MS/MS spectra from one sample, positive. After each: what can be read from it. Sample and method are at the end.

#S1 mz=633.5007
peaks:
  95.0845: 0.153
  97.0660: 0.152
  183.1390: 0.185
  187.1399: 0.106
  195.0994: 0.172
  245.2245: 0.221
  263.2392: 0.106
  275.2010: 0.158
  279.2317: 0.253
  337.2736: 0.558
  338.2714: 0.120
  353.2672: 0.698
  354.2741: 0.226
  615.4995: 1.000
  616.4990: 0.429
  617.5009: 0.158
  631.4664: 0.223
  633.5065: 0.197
Formula candidates: C39H69O6+ (84% of fragment height). Eluted at 512 s.

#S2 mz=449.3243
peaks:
  105.0331: 0.048  # C7H5O+
  111.1169: 0.054  # C8H15+
  123.0733: 0.066
  137.1296: 0.082
  149.0597: 0.344  # C9H9O2+
  150.0542: 0.120
  163.0509: 0.058
  183.1279: 0.059
  191.1131: 0.046
  203.0963: 0.057
  283.2610: 1.000  # C18H35O2+
  284.2060: 0.046
  284.2674: 0.121
  295.0261: 0.053
  326.2902: 0.074
  354.2737: 0.048
  383.3263: 0.047
  411.3589: 0.094
Best ion formula, uncertain: C27H45O5+. Confidence 0.59. Eluted at 521 s.

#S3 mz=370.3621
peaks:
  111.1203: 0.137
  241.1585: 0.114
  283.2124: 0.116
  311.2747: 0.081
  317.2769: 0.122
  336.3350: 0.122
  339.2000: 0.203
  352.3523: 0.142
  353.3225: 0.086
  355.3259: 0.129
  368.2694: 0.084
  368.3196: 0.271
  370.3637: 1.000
Best ion formula, uncertain: C23H48NO2+. A better scan would help confirm this. Eluted at 521 s.

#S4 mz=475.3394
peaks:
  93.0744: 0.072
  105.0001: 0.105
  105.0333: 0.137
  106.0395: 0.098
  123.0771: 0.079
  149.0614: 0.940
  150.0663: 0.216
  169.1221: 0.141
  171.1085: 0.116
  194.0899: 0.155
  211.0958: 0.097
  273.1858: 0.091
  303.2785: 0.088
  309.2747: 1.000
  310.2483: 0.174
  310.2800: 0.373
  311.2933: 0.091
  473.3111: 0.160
Ion formula C29H47O5+; adduct and structure open. A better scan would help confirm this. Some main peaks are unassigned, so the spectrum may be mixed. Eluted at 525 s.

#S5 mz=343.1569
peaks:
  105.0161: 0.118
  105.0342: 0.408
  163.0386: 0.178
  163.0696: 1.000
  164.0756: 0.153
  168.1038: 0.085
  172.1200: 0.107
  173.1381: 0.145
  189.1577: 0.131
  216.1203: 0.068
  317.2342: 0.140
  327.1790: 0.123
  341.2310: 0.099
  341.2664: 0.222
Best ion formula, uncertain: C20H23O5+. A better scan would help confirm this. Some main peaks are unassigned, so the spectrum may be mixed. Eluted at 526 s.

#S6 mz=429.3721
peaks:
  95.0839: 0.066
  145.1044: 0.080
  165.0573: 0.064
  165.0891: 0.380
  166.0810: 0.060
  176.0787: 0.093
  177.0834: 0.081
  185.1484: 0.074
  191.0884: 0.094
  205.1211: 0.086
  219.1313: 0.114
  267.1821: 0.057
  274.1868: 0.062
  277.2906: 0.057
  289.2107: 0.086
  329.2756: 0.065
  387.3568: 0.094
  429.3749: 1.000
Best ion formula, uncertain: C29H49O2+. Eluted at 545 s.

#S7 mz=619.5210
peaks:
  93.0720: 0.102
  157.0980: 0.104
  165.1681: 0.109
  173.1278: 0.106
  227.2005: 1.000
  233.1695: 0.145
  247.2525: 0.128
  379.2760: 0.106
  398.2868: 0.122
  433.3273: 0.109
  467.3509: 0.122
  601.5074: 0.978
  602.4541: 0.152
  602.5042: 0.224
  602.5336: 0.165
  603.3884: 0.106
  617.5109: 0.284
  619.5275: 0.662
Losses from the precursor: H2O to 601.5074. Eluted at 570 s.

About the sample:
Source given for the study: environmental samples
Instrument: maXis
Study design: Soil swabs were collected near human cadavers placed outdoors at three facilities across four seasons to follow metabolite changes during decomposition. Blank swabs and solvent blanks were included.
This injection: setting: temperate forest facility; treatment: cadaver decomposition; material: soil swab near human cadaver; method: reverse phase C18, positive ESI, maXis II
Study: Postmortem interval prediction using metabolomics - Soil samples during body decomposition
